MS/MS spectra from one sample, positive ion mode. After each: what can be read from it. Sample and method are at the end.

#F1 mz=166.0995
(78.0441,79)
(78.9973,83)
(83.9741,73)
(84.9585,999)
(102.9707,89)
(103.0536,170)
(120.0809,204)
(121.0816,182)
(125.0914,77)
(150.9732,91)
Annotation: Low-mass fragments fit 120.0809 C8H10N+. Possible markers: 120.0809 (phenylalanine immonium). Formula: undetermined. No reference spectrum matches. Elutes at 246 s.

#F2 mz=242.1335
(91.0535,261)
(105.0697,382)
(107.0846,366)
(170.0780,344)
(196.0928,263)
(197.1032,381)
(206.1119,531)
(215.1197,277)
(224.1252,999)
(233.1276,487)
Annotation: Losses from the precursor: 2 H2O to 206.1119, C2H6O to 196.0928. Low-mass fragments fit 105.0697 C8H9+. Formula: undetermined. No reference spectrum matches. Elutes at 292 s.

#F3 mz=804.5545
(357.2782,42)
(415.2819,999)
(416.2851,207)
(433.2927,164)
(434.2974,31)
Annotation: Tentative composition C46H79NO8P+. Elutes at 357 s.
Peaks: 433.2927 C26H41O5+; 357.2782 C24H37O2+

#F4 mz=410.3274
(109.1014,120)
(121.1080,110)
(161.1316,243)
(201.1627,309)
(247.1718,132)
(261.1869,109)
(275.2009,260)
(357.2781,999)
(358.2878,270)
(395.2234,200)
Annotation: Likely formula C24H40O4 ([M+NH4]+, ion C24H44NO4+). Elutes at 359 s.
Peaks: 358.2878 C24H38O2+•; 357.2781 C24H37O2+ (2 H2O + NH3 lost); 201.1627 C15H21+; 161.1316 C12H17+; 109.1014 C8H13+
Possible structures for C24H40O4 [M+NH4]+ (probability): COC(=O)CC(C)C1CCC2C3C(O)CC4CC(O)CCC4(C)C3CCC12C: 0.04; Hyodeoxycholic acid, CC(CCC(=O)O)C1CCC2C3CC(O)C4CC(O)CCC4(C)C3CCC12C: 0.04; ChenoDeoxyCholic acid, CC(CCC(=O)O)C1CCC2C3C(O)CC4CC(O)CCC4(C)C3CCC12C: 0.04; Deoxycholic acid, CC(CCC(=O)O)C1CCC2C3CCC4CC(O)CCC4(C)C3CC(O)C12C: 0.03; none of these: 0.85

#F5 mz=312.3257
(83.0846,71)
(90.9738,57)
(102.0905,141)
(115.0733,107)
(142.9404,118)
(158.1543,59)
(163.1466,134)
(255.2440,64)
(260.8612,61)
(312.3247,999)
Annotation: Tentative composition C20H42NO+. A better scan would help confirm this. Elutes at 388 s.

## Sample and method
MS platform: maXis
Strain: Bacteroides ovatus 3_8_47FAA
Time: 72 h anaerobic incubation
Medium: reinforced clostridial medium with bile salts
Extract: methanol
Method: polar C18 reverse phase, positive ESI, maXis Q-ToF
Run type: medium control
Data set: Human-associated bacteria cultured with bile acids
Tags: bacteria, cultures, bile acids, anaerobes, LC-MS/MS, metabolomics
